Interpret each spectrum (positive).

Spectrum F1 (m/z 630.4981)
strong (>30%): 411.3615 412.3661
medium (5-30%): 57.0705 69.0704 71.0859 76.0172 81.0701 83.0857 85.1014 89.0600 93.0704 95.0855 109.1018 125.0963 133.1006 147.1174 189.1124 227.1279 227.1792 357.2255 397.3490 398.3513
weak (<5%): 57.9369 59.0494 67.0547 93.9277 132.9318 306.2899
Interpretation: Small ions: 147.1174 C11H15+, 109.1018 C8H13+, 95.0855 C7H11+, 93.0704 C7H9+, 89.0600 C4H9O2+, 85.1014 C6H13+, 83.0857 C6H11+, 81.0701 C6H9+, 71.0859 C5H11+, 69.0704 C5H9+, 57.0705 C4H9+. Eluted at 6.1 min.

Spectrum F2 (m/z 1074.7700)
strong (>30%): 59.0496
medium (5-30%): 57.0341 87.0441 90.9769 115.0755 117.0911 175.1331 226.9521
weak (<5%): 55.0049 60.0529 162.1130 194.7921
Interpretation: Small ions: 87.0441 C4H7O2+, 59.0496 C3H7O+, 57.0341 C3H5O+. Eluted at 7.0 min.

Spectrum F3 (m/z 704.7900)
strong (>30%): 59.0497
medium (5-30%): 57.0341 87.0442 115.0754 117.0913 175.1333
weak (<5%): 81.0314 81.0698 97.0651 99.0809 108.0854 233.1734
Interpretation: Small ions: 87.0442 C4H7O2+, 59.0497 C3H7O+, 57.0341 C3H5O+. Eluted at 6.7 min.

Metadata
Organism or sample type: Homo sapiens
Mass spectrometer: Q Exactive
Run details: time: day 6; method: C18 reverse phase, positive ESI, Q Exactive; extract: ethanol-water (9:1); material: oral cavity swab
Keywords: SEED, untargeted metabolomics, fecal
